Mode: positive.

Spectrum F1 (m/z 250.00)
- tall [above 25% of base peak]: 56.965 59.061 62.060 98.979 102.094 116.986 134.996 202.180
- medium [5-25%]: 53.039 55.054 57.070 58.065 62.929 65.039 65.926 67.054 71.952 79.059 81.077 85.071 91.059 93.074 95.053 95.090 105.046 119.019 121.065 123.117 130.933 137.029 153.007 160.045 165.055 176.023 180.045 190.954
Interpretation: Reads as inorganic or metal-containing ion. This scan alone may not settle the call. Estimated probability 0.78. Retention 5.6 min.

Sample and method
Source given for the study: Air samples (PM2.5)
Instrument: Q Exactive HF-X
Study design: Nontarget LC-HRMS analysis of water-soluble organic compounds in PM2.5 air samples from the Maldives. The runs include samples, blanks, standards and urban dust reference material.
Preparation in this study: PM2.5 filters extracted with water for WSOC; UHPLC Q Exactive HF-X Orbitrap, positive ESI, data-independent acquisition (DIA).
Material: PM2.5 air particulate
Extract: water (water-soluble organic compounds)
Title: MCOH LC-Orbitrap HRMS ESI+ WSOC Dataset
Tags: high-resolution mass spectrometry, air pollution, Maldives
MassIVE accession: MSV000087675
